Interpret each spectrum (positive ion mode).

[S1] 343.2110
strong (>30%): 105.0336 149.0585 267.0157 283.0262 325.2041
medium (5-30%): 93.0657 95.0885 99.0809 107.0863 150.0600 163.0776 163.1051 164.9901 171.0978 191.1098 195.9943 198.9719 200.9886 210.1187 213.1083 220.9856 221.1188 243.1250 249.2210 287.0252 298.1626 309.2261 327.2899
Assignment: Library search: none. Formula: undetermined. Mass differences fit H2S to 309.2261. Small ions: 107.0863 C8H11+. Eluted at 5.4 min.

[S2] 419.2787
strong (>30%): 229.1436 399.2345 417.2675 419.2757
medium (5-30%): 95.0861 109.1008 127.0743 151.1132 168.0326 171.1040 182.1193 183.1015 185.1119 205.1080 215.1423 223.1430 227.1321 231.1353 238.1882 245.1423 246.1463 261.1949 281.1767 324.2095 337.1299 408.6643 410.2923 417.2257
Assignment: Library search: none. Formula: undetermined. Small ions: 95.0861 C7H11+. Eluted at 5.5 min.

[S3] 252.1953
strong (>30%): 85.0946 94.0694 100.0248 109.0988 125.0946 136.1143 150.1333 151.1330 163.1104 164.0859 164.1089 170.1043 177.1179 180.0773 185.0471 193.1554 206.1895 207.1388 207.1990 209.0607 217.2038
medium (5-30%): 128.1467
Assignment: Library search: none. Formula: undetermined. Mass differences fit C2H7N to 207.1388, CH2O2 to 206.1895. Eluted at 6.0 min.

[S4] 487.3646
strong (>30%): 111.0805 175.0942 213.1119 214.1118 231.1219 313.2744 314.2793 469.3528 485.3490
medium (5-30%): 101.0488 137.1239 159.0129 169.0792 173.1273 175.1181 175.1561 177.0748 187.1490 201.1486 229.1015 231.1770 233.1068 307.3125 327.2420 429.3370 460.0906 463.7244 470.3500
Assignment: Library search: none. Candidate ion formulas, none certain: C28H47N4O3+, score 0.36. Mass differences fit H2O to 469.3528. Eluted at 7.6 min.

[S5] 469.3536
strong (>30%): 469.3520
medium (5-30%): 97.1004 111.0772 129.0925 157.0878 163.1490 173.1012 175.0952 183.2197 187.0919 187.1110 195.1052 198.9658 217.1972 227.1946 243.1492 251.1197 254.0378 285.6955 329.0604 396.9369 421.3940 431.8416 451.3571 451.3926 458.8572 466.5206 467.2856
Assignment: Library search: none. Formula: undetermined. Small ions: 163.1490 C12H19+, 97.1004 C7H13+. Eluted at 7.7 min.

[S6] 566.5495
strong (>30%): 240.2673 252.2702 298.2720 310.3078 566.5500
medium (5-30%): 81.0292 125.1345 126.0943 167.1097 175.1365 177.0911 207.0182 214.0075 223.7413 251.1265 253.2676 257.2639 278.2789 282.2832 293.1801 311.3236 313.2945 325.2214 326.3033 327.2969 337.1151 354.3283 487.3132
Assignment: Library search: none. Candidate ion formulas, none certain: C36H72NO3+, score 0.54. Top candidate: [M+H]+ of C36H71NO3. Eluted at 9.0 min.

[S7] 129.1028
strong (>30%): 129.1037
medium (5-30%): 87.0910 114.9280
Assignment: Ion C6H13N2O+, likely [M+H]+ of C6H12N2O; structure open. This scan alone may not settle the call. Eluted at 10.0 min.
Candidates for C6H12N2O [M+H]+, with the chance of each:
  11% 1-Acetylpiperazine, CC(=O)N1CCNCC1
  89% something else

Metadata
Instrument: maXis
Run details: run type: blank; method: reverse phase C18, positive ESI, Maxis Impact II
Dataset: Lululemon clothes study
MassIVE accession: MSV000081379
